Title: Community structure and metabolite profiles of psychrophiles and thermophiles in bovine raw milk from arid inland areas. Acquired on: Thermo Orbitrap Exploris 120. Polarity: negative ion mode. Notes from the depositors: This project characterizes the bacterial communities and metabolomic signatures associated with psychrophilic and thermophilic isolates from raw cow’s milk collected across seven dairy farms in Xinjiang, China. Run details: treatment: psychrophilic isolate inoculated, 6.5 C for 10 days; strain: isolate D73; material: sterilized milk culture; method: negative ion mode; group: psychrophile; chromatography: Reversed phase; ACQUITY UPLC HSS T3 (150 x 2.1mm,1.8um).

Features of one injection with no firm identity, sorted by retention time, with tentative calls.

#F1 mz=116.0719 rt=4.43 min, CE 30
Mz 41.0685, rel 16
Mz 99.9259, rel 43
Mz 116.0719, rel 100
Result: Composition C5H10NO2-; not identified further. A better scan would help confirm this.

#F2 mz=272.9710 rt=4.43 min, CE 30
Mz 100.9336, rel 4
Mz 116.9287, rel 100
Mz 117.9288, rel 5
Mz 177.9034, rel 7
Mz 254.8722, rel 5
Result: Likely inorganic or metal-containing ion. The spectrum may be mixed.

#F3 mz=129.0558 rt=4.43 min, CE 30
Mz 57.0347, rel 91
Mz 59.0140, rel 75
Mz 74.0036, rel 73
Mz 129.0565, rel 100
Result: Likely formula C6H10O3 ([M-H]-, ion C6H9O3-).
Fragment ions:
129.0565 C6H9O3- precursor
59.0140 C2H3O2- loss of C4H6O
57.0347 C3H5O- loss of C3H4O2
Possible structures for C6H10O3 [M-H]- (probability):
4-Acetylbutyric acid, CC(=O)CCCC(=O)O (18%)
4-hydroxy-5,5-dimethyloxolan-2-one, CC1(C)OC(=O)CC1O (12%)
2-(hydroxymethyl)-5-methylideneoxolan-3-ol, C=C1CC(O)C(CO)O1 (9%)
Mevalolactone, CC1(O)CCOC(=O)C1 (9%)
none of these (52%)

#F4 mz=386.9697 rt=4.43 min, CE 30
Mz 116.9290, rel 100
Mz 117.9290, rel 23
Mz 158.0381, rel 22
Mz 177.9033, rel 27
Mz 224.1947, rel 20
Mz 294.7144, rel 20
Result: Likely inorganic or metal-containing ion.

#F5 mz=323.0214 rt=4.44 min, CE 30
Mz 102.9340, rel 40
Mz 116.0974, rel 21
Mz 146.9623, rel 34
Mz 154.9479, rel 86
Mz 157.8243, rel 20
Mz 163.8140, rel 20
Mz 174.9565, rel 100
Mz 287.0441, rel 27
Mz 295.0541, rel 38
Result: Likely inorganic or metal-containing ion.

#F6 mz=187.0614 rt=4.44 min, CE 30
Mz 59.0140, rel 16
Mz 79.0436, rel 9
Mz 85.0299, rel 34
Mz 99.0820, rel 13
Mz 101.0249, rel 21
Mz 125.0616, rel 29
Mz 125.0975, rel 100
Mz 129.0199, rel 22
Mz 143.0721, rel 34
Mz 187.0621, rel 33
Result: Likely formula C8H12O5 ([M-H]-, ion C8H11O5-).
Fragment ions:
187.0621 C8H11O5- precursor
143.0721 C7H11O3- loss of CO2
129.0199 C5H5O4- loss of C3H6O
125.0616 C7H9O2- loss of CH2O3
101.0249 C4H5O3- loss of C4H6O2
99.0820 C6H11O- loss of C2O4
85.0299 C4H5O2-
59.0140 C2H3O2-
Possible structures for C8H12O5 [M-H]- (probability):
5-ethyl-5-hydroxy-2,2-dimethyl-1,3-dioxane-4,6-dione, CCC1(O)C(=O)OC(C)(C)OC1=O (17%)
3-(2,2-dimethyl-5-oxo-1,3-dioxolan-4-yl)propanoic acid, CC1(C)OC(=O)C(CCC(=O)O)O1 (11%)
none of these (72%)

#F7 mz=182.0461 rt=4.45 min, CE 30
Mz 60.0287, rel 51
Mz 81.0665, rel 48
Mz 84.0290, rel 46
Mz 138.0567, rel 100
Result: Composition C8H8NO4-; not identified further.

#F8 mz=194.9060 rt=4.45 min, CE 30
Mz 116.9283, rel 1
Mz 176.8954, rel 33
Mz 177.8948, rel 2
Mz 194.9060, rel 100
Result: Likely inorganic or metal-containing ion.
